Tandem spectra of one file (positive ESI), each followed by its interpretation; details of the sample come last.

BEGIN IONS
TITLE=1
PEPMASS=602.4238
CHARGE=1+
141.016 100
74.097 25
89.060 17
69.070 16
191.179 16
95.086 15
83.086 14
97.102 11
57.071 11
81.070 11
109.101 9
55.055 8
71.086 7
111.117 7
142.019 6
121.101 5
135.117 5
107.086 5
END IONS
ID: By mass alone: 111.117 C8H15+, 109.101 C8H13+, 107.086 C8H11+, 97.102 C7H13+, 95.086 C7H11+, 89.060 C4H9O2+, 83.086 C6H11+, 81.070 C6H9+, 74.097 C4H12N+. Often a marker: 89.060 (polyethylene glycol unit); isomers are possible. Candidate ion formulas, none certain: C30H61NNaO9+ 0.08. Observed at 11.0 min.

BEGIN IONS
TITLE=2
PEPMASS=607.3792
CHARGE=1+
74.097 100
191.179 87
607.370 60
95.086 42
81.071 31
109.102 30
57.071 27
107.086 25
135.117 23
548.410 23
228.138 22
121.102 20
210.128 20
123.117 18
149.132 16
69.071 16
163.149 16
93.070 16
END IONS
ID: By mass alone: 163.149 C12H19+, 149.132 C11H17+, 109.102 C8H13+, 107.086 C8H11+, 95.086 C7H11+, 93.070 C7H9+. Observed at 11.0 min.

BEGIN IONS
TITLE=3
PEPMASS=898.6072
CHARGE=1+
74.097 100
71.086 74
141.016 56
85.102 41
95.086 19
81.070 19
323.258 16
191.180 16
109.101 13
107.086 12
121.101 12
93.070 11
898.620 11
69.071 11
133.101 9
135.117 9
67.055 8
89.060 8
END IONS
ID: By mass alone: 109.101 C8H13+, 107.086 C8H11+, 95.086 C7H11+, 93.070 C7H9+, 89.060 C4H9O2+, 85.102 C6H13+, 81.070 C6H9+, 74.097 C4H12N+, 71.086 C5H11+, 67.055 C5H7+. Observed at 11.0 min.

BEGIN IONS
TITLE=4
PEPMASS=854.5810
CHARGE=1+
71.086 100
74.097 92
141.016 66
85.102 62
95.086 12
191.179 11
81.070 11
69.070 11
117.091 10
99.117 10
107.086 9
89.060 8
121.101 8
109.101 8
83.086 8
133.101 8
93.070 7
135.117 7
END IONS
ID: By mass alone: 117.091 C6H13O2+, 109.101 C8H13+, 107.086 C8H11+, 99.117 C7H15+, 95.086 C7H11+, 93.070 C7H9+, 89.060 C4H9O2+, 85.102 C6H13+, 83.086 C6H11+, 81.070 C6H9+, 74.097 C4H12N+, 71.086 C5H11+. Observed at 11.0 min.

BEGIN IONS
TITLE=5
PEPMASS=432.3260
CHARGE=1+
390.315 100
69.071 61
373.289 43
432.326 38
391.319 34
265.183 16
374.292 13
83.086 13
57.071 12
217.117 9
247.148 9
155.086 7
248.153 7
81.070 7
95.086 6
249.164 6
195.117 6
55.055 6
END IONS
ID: Mass differences fit C2H2O to 390.315. By mass alone: 155.086 C12H11+, 95.086 C7H11+, 83.086 C6H11+, 81.070 C6H9+. Observed at 11.0 min.

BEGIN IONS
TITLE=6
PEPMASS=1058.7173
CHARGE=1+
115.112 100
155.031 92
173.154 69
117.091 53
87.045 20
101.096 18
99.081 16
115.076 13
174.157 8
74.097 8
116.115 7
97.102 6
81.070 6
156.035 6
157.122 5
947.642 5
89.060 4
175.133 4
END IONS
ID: By mass alone: 173.154 C10H21O2+, 157.122 C9H17O2+, 117.091 C6H13O2+, 115.112 C7H15O+, 115.076 C6H11O2+, 101.096 C6H13O+, 99.081 C6H11O+, 97.102 C7H13+, 87.045 C4H7O2+, 81.070 C6H9+, 74.097 C4H12N+. Observed at 11.0 min.

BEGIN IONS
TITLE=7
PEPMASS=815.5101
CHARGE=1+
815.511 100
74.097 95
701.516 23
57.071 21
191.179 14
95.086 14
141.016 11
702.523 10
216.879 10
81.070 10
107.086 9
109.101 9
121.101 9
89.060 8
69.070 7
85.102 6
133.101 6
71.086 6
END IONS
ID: By mass alone: 109.101 C8H13+, 107.086 C8H11+, 95.086 C7H11+, 89.060 C4H9O2+, 85.102 C6H13+, 74.097 C4H12N+, 71.086 C5H11+, 69.070 C5H9+. Observed at 11.0 min.

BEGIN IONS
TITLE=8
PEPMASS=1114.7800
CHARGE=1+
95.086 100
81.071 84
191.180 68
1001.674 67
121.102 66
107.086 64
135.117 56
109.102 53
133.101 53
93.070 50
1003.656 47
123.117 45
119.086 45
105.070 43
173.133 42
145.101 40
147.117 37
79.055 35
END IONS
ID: By mass alone: 119.086 C9H11+, 109.102 C8H13+, 107.086 C8H11+, 105.070 C8H9+, 95.086 C7H11+, 93.070 C7H9+, 79.055 C6H7+. Observed at 11.0 min.

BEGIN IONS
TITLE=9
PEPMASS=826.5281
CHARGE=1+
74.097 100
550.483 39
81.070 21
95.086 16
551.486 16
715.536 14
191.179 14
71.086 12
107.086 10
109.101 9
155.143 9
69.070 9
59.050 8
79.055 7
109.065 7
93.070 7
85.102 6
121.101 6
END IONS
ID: By mass alone: 155.143 C10H19O+, 109.101 C8H13+, 109.065 C7H9O+, 107.086 C8H11+, 95.086 C7H11+, 93.070 C7H9+, 85.102 C6H13+, 81.070 C6H9+, 79.055 C6H7+, 74.097 C4H12N+. Observed at 11.0 min.

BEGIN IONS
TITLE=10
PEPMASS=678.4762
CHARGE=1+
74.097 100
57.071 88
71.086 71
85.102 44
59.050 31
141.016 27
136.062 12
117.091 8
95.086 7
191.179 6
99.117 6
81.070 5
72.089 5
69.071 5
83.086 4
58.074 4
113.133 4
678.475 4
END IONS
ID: By mass alone: 136.062 C5H6N5+, 117.091 C6H13O2+, 99.117 C7H15+, 95.086 C7H11+, 85.102 C6H13+, 74.097 C4H12N+. Observed at 11.1 min.

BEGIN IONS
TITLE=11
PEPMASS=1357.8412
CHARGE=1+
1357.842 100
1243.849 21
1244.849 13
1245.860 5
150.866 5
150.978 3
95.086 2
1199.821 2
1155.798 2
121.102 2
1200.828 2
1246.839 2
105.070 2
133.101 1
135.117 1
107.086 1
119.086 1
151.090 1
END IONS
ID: By mass alone: 119.086 C9H11+, 107.086 C8H11+, 105.070 C8H9+, 95.086 C7H11+. Observed at 11.1 min.

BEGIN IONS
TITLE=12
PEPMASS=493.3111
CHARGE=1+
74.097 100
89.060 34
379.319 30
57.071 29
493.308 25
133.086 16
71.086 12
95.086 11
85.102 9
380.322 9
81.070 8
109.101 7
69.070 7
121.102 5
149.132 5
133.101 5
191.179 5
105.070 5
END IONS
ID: By mass alone: 109.101 C8H13+, 95.086 C7H11+, 89.060 C4H9O2+, 85.102 C6H13+, 81.070 C6H9+, 74.097 C4H12N+, 69.070 C5H9+. Often a marker: 89.060 (polyethylene glycol unit); isomers are possible. Candidate ion formulas, none certain: C23H45N2O9+ 0.10. Observed at 11.1 min.

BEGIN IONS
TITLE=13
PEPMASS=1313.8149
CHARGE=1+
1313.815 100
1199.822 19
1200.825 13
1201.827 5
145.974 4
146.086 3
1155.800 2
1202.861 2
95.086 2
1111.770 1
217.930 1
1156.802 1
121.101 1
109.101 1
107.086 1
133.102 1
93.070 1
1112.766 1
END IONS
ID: By mass alone: 109.101 C8H13+, 107.086 C8H11+, 95.086 C7H11+, 93.070 C7H9+. Observed at 11.1 min.

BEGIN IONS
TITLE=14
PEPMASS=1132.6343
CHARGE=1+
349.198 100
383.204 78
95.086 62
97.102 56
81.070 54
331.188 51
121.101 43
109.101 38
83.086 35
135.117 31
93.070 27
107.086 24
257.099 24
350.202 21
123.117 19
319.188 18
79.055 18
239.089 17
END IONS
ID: By mass alone: 109.101 C8H13+, 107.086 C8H11+, 97.102 C7H13+, 95.086 C7H11+, 93.070 C7H9+, 83.086 C6H11+, 81.070 C6H9+, 79.055 C6H7+. Observed at 11.1 min.

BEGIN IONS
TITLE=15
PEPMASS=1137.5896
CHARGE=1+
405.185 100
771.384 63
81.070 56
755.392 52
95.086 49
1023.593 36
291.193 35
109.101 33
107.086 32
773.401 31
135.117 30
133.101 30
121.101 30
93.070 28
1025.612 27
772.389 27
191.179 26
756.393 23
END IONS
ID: By mass alone: 109.101 C8H13+, 107.086 C8H11+, 95.086 C7H11+, 93.070 C7H9+, 81.070 C6H9+. Observed at 11.1 min.

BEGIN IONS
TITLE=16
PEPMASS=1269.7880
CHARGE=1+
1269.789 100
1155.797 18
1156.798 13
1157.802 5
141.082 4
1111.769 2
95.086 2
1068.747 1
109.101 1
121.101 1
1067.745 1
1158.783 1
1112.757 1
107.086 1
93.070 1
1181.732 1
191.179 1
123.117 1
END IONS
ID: By mass alone: 109.101 C8H13+, 107.086 C8H11+, 95.086 C7H11+. Observed at 11.1 min.

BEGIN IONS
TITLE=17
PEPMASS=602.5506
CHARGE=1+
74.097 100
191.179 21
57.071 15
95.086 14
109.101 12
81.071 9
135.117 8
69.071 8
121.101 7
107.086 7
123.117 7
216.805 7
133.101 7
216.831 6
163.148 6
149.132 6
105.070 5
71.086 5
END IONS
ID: Candidate ion formulas, none certain: C39H72NO3+ 0.81. Under C39H72NO3+: assigned ions: 191.179 C14H23+, 163.148 C12H19+, 149.132 C11H17+, 109.101 C8H13+, 107.086 C8H11+, 105.070 C8H9+, 95.086 C7H11+, 81.071 C6H9+, 74.097 C4H12N+, 71.086 C5H11+, 69.071 C5H9+, 57.071 C4H9+. Observed at 11.1 min.

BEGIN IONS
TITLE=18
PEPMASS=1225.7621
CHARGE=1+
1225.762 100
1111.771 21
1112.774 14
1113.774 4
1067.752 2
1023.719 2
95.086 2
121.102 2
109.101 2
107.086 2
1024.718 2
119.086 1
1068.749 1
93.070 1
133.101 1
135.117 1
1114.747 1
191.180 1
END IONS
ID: By mass alone: 119.086 C9H11+, 109.101 C8H13+, 107.086 C8H11+, 95.086 C7H11+, 93.070 C7H9+. Observed at 11.1 min.

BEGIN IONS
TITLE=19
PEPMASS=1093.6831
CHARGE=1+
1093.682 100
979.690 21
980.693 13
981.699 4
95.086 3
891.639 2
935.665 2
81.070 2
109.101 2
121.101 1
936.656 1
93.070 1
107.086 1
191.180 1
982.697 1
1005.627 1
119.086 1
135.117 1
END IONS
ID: By mass alone: 119.086 C9H11+, 109.101 C8H13+, 107.086 C8H11+, 95.086 C7H11+, 93.070 C7H9+, 81.070 C6H9+. Observed at 11.2 min.

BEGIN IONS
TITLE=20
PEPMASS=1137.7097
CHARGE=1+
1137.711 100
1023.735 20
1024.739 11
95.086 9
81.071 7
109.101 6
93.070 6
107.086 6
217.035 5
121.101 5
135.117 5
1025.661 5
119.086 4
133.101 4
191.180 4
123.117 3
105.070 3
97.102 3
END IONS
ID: By mass alone: 119.086 C9H11+, 109.101 C8H13+, 107.086 C8H11+, 105.070 C8H9+, 97.102 C7H13+, 95.086 C7H11+, 93.070 C7H9+. Observed at 11.2 min.

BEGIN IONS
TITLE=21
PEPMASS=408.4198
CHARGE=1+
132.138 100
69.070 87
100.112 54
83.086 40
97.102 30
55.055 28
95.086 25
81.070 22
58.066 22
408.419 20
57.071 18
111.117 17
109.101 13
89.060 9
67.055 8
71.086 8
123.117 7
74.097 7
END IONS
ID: Ion formula probably C27H54NO+. Observed at 11.2 min.
Fragment ions: 408.419 C27H54NO+ (precursor) | 132.138 C7H18NO+ | 111.117 C8H15+ | 109.101 C8H13+ | 100.112 C6H14N+ | 97.102 C7H13+ | 95.086 C7H11+ | 83.086 C6H11+ | 81.070 C6H9+ | 74.097 C4H12N+ | 71.086 C5H11+ | 69.070 C5H9+ | 67.055 C5H7+ | 58.066 C3H8N+ | 57.071 C4H9+ | 55.055 C4H7+

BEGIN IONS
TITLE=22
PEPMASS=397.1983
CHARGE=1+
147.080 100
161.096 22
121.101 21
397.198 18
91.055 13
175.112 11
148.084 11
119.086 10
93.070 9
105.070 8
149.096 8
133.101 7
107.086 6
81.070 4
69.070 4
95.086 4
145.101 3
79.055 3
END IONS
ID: Likely formula C22H30O5 ([M+Na]+, ion C22H30NaO5+). Observed at 11.2 min.
Fragment ions: 397.198 C22H30NaO5+ (precursor) | 175.112 C12H15O+ | 161.096 C11H13O+ | 149.096 C10H13O+ | 119.086 C9H11+ | 107.086 C8H11+ | 105.070 C8H9+ | 93.070 C7H9+ | 91.055 C7H7+ | 81.070 C6H9+ | 69.070 C5H9+

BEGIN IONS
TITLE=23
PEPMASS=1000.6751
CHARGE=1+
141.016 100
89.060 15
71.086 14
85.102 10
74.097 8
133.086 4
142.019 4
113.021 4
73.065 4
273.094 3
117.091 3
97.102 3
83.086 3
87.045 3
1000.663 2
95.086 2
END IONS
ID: By mass alone: 89.060 C4H9O2+, 85.102 C6H13+, 74.097 C4H12N+. Often a marker: 89.060 (polyethylene glycol unit); isomers are possible. Observed at 11.2 min.

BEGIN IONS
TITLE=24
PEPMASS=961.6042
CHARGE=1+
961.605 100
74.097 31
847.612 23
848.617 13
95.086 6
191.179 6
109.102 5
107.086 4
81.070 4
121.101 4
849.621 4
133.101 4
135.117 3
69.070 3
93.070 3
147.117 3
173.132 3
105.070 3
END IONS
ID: By mass alone: 109.102 C8H13+, 107.086 C8H11+, 105.070 C8H9+, 95.086 C7H11+, 93.070 C7H9+, 81.070 C6H9+, 69.070 C5H9+. Observed at 11.2 min.

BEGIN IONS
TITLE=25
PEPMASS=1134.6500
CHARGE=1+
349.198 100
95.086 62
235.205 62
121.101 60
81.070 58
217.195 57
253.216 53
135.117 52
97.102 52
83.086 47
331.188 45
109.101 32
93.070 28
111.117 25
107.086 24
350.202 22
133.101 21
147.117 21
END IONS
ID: By mass alone: 111.117 C8H15+, 109.101 C8H13+, 107.086 C8H11+, 97.102 C7H13+, 95.086 C7H11+, 93.070 C7H9+, 83.086 C6H11+, 81.070 C6H9+. Observed at 11.2 min.

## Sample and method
Source given for the study: environmental samples
Acquired on: Q Exactive HF
Preparation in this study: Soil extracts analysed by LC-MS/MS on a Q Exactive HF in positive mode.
Sample: setting: forest; method: positive mode LC-MS/MS, Q Exactive HF; material: forest soil
Data set: Tuebingen Forest Soil Meta-Metabolome
Tags: Soil, Meta-Metabolome
